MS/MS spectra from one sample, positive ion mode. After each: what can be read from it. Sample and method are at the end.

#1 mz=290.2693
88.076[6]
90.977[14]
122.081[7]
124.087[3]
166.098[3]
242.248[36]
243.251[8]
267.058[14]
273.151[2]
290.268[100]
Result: Likely formula C16H35NO3 ([M+H]+, ion C16H36NO3+). Confidence 0.75. Retention time: 1.8 min.
Candidates for C16H35NO3 [M+H]+, with the chance of each: 0.46 N,N-bis(2-hydroxyethyl)dodecan-1-amine oxide, CCCCCCCCCCCC[N+]([O-])(CCO)CCO; 0.54 none of these
Peak formulas, by exact mass: m/z 290.268 C16H36NO3+ precursor; m/z 242.248 C15H32NO+ (CH4O2 lost); m/z 122.081 C4H12NO3+ (C12H24 lost); m/z 88.076 C4H10NO+

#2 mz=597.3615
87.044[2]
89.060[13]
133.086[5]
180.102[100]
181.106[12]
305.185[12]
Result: Tentatively Stercobilinogen, CCC1C(=O)NC(Cc2[nH]c(Cc3[nH]c(CC4NC(=O)C(C)C4CC)c(C)c3CCC(=O)O)c(CCC(=O)O)c2C)C1C (C33H48N4O6, [M+H]+). Likely class: Tetrapyrroles and derivatives. Confidence 0.70. Retention time: 1.9 min.
Candidates for C33H48N4O6 [M+H]+, with the chance of each: 0.70 Stercobilinogen, CCC1C(=O)NC(Cc2[nH]c(Cc3[nH]c(CC4NC(=O)C(C)C4CC)c(C)c3CCC(=O)O)c(CCC(=O)O)c2C)C1C; 0.30 none of these
Peak formulas, by exact mass: m/z 305.185 C17H25N2O3+; m/z 180.102 C10H14NO2+

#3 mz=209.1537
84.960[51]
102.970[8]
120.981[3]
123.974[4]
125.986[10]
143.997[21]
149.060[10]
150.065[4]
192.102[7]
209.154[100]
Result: Best ion formula, uncertain: C13H21O2+. The call may need more than this one scan. Retention time: 1.9 min.

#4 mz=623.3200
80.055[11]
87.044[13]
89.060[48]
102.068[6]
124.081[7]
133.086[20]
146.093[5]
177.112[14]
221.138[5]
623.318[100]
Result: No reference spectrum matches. Formula: undetermined. Retention time: 1.9 min.

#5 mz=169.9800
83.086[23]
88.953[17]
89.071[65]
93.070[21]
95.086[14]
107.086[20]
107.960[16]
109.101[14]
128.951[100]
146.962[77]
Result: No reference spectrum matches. Formula: undetermined. Retention time: 1.9 min.

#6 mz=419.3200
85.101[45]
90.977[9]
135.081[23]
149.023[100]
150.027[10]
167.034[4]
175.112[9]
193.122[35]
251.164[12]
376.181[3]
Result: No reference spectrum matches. Tentative formulas, best first: C23H47O4S+ (71% of fragment height). Retention time: 2.0 min.

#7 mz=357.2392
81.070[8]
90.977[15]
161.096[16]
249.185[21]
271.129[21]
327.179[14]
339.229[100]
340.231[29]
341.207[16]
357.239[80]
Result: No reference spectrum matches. Tentative formulas, best first: C18H33N2O5+ (64% of fragment height); C21H34NaO3+ (57% of fragment height). The first would be C18H32N2O5 as [M+H]+. Under C18H33N2O5+: main product ions: 341.207 C17H29N2O5+, 339.229 C18H31N2O4+, 271.129 C12H19N2O5+, 249.185 C16H25O2+, 161.096 C11H13O+, 81.070 C6H9+. Losses from the precursor: H2O to 339.229. Retention time: 2.1 min.

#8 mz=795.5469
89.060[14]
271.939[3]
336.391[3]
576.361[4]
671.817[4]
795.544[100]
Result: Tentatively CC(O)COC(C)COC(C)COC(C)COC(C)COC(C)COC(C)COC(C)COC(C)COC(C)COC(C)COC(C)COC(C)CO (C39H80O14, [M+Na]+). Likely class: Organooxygen compounds. Another ion of the same compound would help confirm this. Confidence 0.56. Retention time: 2.2 min.
Peak formulas, by exact mass: m/z 795.544 C39H80NaO14+ precursor; m/z 89.060 C4H9O2+

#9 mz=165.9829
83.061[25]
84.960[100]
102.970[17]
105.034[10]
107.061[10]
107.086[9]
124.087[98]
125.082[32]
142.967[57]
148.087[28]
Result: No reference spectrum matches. Formula: undetermined. Retention time: 2.2 min.

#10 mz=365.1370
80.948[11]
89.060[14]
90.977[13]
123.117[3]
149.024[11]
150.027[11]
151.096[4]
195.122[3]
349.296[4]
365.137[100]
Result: Ion formula C20H22NaO5+; adduct and structure open. Another ion of the same compound would help confirm this. Retention time: 2.3 min.

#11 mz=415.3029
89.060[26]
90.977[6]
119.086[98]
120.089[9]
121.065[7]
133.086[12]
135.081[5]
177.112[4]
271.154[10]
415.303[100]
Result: [M+Na]+ of C21H44O6; a weak lead is 2-[2-[2-[2-(2-undecoxyethoxy)ethoxy]ethoxy]ethoxy]ethanol, CCCCCCCCCCCOCCOCCOCCOCCOCCO or something close to it. Likely class: Organooxygen compounds. Another ion of the same compound would help confirm this. Confidence 0.60. Retention time: 2.4 min.
Peak formulas, by exact mass: m/z 415.303 C21H44NaO6+ precursor; m/z 135.081 C9H11O+; m/z 121.065 C8H9O+; m/z 119.086 C9H11+

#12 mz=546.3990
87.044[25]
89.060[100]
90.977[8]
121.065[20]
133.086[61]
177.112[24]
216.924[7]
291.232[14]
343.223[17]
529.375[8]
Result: [M+NH4]+ of C29H52O8; a weak lead is CCCCCCCCCc1ccc(OCCOCCOCCOCCOCCOCCOCCO)cc1 or something close to it. Confidence 0.51. Retention time: 2.4 min.
Candidates for C29H52O8 [M+NH4]+, with the chance of each: 0.21 CCCCCCCCCc1ccc(OCCOCCOCCOCCOCCOCCOCCO)cc1; 0.18 CCCCCCC(C)(C)c1ccc(OCCOCCOCCOCCOCCOCCOCCO)cc1; 0.61 none of these
Peak formulas, by exact mass: m/z 529.375 C29H53O8+ (NH3 lost); m/z 291.232 C19H31O2+; m/z 121.065 C8H9O+; m/z 87.044 C4H7O2+

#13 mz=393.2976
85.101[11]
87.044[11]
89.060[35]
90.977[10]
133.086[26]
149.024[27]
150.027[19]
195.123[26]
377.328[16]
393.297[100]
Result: Best ion formula, uncertain: C22H42NaO4+. The call may need more than this one scan. Retention time: 2.5 min.

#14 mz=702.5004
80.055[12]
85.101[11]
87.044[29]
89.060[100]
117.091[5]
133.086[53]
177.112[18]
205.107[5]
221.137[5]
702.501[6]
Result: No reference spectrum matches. Formula: undetermined. Retention time: 2.5 min.

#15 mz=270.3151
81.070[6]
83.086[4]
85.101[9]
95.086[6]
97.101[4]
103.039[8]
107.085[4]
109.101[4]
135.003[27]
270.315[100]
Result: Ion formula C18H40N+; adduct and structure open. This scan alone may not settle the call. Retention time: 2.5 min.

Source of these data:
Acquired on: Q Exactive
Study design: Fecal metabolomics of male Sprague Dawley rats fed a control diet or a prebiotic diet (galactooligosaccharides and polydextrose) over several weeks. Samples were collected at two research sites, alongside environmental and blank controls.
Sample metadata: run type: blank
Project: ONR RatStudy
Tags: Sleep Deprivation
